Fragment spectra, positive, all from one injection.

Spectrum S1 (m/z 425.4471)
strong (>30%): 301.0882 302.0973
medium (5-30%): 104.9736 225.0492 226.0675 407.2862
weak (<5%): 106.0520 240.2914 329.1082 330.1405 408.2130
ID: Best ion formula, uncertain: C27H57N2O+. This scan alone may not settle the call. Much of the strong signal is not assigned to this ion. RT = 763 s

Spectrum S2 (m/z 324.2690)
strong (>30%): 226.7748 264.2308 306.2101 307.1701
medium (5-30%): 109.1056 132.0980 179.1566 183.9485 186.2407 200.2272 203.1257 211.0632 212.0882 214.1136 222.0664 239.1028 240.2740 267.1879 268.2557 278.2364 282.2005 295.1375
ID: Best ion formula, uncertain: C23H34N+. This scan alone may not settle the call. Much of the strong signal is not assigned to this ion. RT = 767 s

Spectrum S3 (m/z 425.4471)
strong (>30%): 105.0700 [C8H9+] 106.0732
medium (5-30%): 158.9645 330.1943
weak (<5%): 151.1128 240.2698 [C16H34N+ (loss of C11H23NO)] 295.1548 312.3073 349.9263 362.6773 408.2875
ID: Best ion formula, uncertain: C27H57N2O+. Estimated probability 0.50. RT = 772 s

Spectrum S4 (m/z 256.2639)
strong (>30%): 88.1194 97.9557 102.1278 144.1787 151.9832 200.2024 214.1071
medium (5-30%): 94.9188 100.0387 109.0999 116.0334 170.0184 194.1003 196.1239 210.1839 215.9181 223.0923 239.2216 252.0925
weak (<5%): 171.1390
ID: Best ion formula, uncertain: C16H34NO+. Much of the strong signal is not assigned to this ion. RT = 771 s

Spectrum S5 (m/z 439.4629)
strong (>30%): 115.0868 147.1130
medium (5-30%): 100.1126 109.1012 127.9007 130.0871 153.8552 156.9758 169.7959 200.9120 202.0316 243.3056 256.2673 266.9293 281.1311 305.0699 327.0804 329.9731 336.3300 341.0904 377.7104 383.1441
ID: The ion is C28H59N2O+. This scan alone may not settle the call. RT = 767 s

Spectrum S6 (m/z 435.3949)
strong (>30%): 152.1437 [C10H18N+] 166.1594 [C11H20N+] 180.1752 [C12H22N+] 194.1908 [C13H24N+] 208.2066 [C14H26N+] 264.2692 [C18H34N+ (loss of C9H17NO2)] 310.3113 [C20H40NO+ (loss of C7H11NO)] 353.3170 [C21H41N2O2+ (loss of C6H10)]
medium (5-30%): 95.0854 [C7H11+] 97.1010 [C7H13+] 100.1124 [C6H14N+] 109.1015 [C8H13+] 121.1015 [C9H13+] 124.1124 [C8H14N+] 135.1171 [C10H15+] 138.1279 [C9H16N+] 149.1327 [C11H17+] 222.2219 [C15H28N+] 247.2437 265.2528 [C18H33O+ (loss of C9H18N2O)] 335.3064 [C21H39N2O+ (loss of C6H12O)] 435.4008
ID: Best ion formula, uncertain: C27H51N2O2+. Estimated probability 0.70. RT = 768 s

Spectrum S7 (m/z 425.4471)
strong (>30%): 105.0702 [C8H9+] 106.0736
medium (5-30%): 240.2698 [C16H34N+ (loss of C11H23NO)] 330.1951
weak (<5%): 158.9648 165.1135 290.1561 342.7362 411.9679
ID: Best ion formula, uncertain: C27H57N2O+. Estimated probability 0.50. RT = 763 s

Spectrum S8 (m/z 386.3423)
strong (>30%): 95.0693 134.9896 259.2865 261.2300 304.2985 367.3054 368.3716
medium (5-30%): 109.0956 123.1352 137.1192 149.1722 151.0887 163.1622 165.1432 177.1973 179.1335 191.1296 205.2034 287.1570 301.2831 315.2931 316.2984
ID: No confident match or formula. RT = 757 s

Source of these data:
Organism: Homo sapiens
Acquired on: LTQ Orbitrap Velos
Preparation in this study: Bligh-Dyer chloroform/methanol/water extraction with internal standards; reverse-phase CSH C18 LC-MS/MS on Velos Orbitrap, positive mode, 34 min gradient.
Treatment: SARS-CoV-2 infection (USA-WA1/2020)
Strain: HEK293T-ACE2
Material: cells
Project: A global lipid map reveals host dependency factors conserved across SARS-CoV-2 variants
